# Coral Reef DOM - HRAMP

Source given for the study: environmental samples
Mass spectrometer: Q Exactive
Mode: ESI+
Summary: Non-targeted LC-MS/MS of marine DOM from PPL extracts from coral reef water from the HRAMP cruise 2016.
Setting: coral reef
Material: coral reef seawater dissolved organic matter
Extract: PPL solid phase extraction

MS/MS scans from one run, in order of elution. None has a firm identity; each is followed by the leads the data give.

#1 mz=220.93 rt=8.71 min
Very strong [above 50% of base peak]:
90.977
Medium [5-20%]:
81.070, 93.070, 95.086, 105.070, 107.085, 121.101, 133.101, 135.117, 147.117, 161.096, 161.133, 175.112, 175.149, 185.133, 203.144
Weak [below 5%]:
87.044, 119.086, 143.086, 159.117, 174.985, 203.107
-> No confident formula. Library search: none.

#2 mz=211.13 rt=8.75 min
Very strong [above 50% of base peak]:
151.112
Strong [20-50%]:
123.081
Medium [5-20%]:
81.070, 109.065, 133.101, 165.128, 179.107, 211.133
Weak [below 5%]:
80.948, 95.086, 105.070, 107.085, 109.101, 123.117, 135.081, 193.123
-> No confident formula. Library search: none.

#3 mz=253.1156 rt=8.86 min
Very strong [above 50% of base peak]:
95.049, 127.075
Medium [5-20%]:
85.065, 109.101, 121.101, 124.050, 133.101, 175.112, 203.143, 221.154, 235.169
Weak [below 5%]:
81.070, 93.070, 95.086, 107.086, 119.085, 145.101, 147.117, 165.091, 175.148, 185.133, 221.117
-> By mass alone: 85.065 C5H9O+. No confident formula. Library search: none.

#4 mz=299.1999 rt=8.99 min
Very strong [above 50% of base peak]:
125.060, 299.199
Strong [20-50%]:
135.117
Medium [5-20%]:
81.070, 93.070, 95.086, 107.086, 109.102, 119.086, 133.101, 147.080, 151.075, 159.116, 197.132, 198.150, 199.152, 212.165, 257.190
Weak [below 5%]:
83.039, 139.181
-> By mass alone: 135.117 C10H15+, 133.101 C10H13+, 119.086 C9H11+, 109.102 C8H13+, 107.086 C8H11+, 95.086 C7H11+, 93.070 C7H9+, 81.070 C6H9+. No confident formula. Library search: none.

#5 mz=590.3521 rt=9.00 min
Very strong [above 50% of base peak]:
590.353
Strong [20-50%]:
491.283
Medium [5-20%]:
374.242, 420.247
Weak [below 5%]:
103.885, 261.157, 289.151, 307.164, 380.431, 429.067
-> No confident formula. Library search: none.

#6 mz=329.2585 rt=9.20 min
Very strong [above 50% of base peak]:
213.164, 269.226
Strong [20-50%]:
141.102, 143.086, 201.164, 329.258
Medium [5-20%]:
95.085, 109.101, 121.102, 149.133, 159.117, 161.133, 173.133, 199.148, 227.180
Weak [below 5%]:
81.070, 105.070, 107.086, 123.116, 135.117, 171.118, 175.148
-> By mass alone: 173.133 C13H17+, 161.133 C12H17+, 159.117 C12H15+, 149.133 C11H17+, 143.086 C11H11+, 121.102 C9H13+, 109.101 C8H13+, 95.085 C7H11+. No confident formula. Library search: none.

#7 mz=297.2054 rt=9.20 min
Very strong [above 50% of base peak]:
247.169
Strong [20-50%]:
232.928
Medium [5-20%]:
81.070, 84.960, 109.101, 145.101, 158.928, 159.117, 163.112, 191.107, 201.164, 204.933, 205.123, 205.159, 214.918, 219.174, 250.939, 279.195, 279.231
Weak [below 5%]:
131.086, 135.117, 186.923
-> By mass alone: 109.101 C8H13+, 81.070 C6H9+. No confident formula. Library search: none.

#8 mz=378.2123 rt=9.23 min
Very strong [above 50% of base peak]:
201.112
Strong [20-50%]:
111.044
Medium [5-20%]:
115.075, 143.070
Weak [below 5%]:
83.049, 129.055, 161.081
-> No confident formula. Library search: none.
